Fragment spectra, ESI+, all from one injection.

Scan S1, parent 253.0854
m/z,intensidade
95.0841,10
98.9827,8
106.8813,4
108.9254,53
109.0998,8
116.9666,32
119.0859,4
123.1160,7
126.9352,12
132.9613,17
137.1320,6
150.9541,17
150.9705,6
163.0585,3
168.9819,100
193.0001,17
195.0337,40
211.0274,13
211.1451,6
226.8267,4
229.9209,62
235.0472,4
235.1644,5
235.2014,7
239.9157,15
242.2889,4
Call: Fragments with one fitting formula: 95.0841 C7H11+. Formula: undetermined. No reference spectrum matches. It comes off at 2091 s.

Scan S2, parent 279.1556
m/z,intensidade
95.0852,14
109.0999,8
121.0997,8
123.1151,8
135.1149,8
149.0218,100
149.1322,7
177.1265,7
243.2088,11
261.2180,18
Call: Ion C16H23O4+, likely [M+H]+ of C16H22O4; structure open. Likely class: Benzene and substituted derivatives. It comes off at 2062 s.
Chance of each structure for C16H22O4 [M+H]+: Dibutyl phthalate, CCCCOC(=O)c1ccccc1C(=O)OCCCC (0.30) | Diisobutyl phthalate, CC(C)COC(=O)c1ccccc1C(=O)OCC(C)C (0.10) | MEHP, CCCCC(CC)COC(=O)c1ccccc1C(=O)O (0.04) | something else (0.56)

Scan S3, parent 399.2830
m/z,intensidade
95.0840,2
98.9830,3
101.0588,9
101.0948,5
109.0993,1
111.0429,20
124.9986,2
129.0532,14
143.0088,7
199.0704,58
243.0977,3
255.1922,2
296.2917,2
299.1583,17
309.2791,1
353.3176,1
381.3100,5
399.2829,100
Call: Fragments with one fitting formula: 129.0532 C6H9O3+, 111.0429 C6H7O2+, 101.0948 C6H13O+, 101.0588 C5H9O2+. Tentative formulas, best first: C24H40NaO3+ 0.49. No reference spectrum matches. It comes off at 2139 s.

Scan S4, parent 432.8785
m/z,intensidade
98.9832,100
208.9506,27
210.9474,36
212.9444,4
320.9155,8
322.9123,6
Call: Likely inorganic or metal-containing ion. It comes off at 2060 s.

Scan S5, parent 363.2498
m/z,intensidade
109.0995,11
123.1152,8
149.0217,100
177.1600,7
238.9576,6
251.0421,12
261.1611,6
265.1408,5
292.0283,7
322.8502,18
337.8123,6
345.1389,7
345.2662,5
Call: Ion C22H35O4+, likely [M+H]+ of C22H34O4; structure open. Likely class: Benzene and substituted derivatives. It comes off at 2143 s.
Chance of each structure for C22H34O4 [M+H]+: Diheptyl phthalate, CCCCCCCOC(=O)c1ccccc1C(=O)OCCCCCCC (0.14) | Diisoheptyl phthalate, CC(C)CCCCOC(=O)c1ccccc1C(=O)OCCCCC(C)C (0.08) | 2-(12-methyltridecoxycarbonyl)benzoic acid, CC(C)CCCCCCCCCCCOC(=O)c1ccccc1C(=O)O (0.03) | something else (0.75)

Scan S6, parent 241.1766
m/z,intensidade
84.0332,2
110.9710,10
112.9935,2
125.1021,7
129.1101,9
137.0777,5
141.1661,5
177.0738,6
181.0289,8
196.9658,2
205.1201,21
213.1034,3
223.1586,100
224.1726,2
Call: Ion formula probably C14H25O3+. A better scan would help confirm this. Much of the strong signal is not assigned to this ion. It comes off at 2051 s.

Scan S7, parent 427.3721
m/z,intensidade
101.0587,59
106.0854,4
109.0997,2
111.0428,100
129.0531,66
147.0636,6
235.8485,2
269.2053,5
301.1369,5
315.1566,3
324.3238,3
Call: Ion C26H51O4+, likely [M+H]+ of C26H50O4; structure open. Likely class: Fatty Acyls. It comes off at 2082 s.
Chance of each structure for C26H50O4 [M+H]+: bis(8-methylnonyl) hexanedioate, CC(C)CCCCCCCOC(=O)CCCCC(=O)OCCCCCCCC(C)C (0.21) | didecyl hexanedioate, CCCCCCCCCCOC(=O)CCCCC(=O)OCCCCCCCCCC (0.08) | bis(5-methyl-2-propan-2-ylhexyl) hexanedioate, CC(C)CCC(COC(=O)CCCCC(=O)OCC(CCC(C)C)C(C)C)C(C)C (0.03) | something else (0.68)

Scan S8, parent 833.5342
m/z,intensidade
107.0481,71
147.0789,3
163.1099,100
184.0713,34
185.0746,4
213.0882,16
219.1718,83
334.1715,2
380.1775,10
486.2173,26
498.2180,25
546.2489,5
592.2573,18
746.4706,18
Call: Fragments with one fitting formula: 163.1099 C11H15O+, 107.0481 C7H7O+. Formula: undetermined. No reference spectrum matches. It comes off at 2106 s.

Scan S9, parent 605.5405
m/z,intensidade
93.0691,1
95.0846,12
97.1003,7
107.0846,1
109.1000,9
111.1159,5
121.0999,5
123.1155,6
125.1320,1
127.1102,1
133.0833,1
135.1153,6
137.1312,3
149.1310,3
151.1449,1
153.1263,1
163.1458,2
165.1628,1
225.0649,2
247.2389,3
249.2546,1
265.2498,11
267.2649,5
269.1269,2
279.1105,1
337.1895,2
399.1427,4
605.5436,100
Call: Fragments with one fitting formula: 149.1310 C11H17+, 135.1153 C10H15+, 123.1155 C9H15+, 121.0999 C9H13+, 111.1159 C8H15+, 109.1000 C8H13+, 97.1003 C7H13+, 95.0846 C7H11+. Tentative formulas, best first: C34H73N2O6+ 0.16. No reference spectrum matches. It comes off at 2094 s.

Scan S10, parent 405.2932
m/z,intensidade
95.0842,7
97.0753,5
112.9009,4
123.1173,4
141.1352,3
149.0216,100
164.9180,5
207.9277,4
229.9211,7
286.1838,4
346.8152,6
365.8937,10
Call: Fragments with one fitting formula: 97.0753 C5H9N2+, 95.0842 C7H11+. Formula: undetermined. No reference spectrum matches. It comes off at 2070 s.

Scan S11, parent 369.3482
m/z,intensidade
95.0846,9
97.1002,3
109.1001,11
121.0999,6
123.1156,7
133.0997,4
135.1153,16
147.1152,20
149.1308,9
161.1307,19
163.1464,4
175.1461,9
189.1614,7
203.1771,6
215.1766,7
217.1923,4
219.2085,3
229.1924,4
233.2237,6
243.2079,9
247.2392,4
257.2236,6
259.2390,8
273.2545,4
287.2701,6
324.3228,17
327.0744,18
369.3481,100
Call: Tentatively Cholesterol, CC(C)CCCC(C)C1CCC2C3CC=C4CC(O)CCC4(C)C3CCC12C or a related isomer (C27H46O, [M+H-H2O]+). Likely class: Steroids and steroid derivatives. It comes off at 2115 s.
Chance of each structure: 5-beta-cholestan-3-beta,6-beta-diol, CC(C)CCCC(C)C1CCC2C3CC(O)C4CC(O)CCC4(C)C3CCC12C as [M+H-2H2O]+ (0.04) | Cholesterol, CC(C)CCCC(C)C1CCC2C3CC=C4CC(O)CCC4(C)C3CCC12C as [M+H-H2O]+ (0.03) | CCCCCCC(C)C1CCC2C3CC=C4CC(O)CCC4(C)C3CCC12C as [M+H-H2O]+ (0.03) | something else (0.90)

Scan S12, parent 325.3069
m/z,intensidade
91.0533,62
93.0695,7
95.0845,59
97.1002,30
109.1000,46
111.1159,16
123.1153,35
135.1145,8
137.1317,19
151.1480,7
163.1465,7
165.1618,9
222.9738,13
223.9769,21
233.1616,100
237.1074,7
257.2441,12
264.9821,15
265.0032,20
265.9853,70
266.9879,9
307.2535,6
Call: Mass differences fit C5H8 to 257.2441. Ion formula probably C21H41O2+. The call may need more than this one scan. It comes off at 2111 s.
Chance of each structure for C21H40O2 [M+H]+: cyclobutyl heptadecanoate, CCCCCCCCCCCCCCCCC(=O)OC1CCC1 (0.11) | something else (0.89)

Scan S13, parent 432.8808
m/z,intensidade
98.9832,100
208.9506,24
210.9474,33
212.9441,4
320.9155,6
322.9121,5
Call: Likely inorganic or metal-containing ion. It comes off at 2126 s.

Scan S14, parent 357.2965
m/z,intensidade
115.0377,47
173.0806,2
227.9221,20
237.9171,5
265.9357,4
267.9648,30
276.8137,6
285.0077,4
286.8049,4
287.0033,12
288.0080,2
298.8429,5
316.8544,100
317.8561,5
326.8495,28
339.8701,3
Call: Ion formula probably C21H41O4+. Much of the strong signal is not assigned to this ion. It comes off at 2133 s.

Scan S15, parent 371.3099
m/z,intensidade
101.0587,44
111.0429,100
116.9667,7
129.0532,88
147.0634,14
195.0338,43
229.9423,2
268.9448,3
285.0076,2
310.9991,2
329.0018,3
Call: Fragments with one fitting formula: 147.0634 C6H11O4+, 129.0532 C6H9O3+, 111.0429 C6H7O2+, 101.0587 C5H9O2+. Formula: undetermined. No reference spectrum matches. It comes off at 2067 s.

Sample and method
Source: Homo sapiens
Mass spectrometer: LTQ Orbitrap Velos
Strain: Calu-3
Material: cultured lung cells, lipid extract
Extract: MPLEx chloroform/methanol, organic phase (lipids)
Treatment: pandemic H1N1 influenza virus (Cal04)
Method: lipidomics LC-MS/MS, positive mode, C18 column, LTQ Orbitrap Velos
Time: 12 h
Project: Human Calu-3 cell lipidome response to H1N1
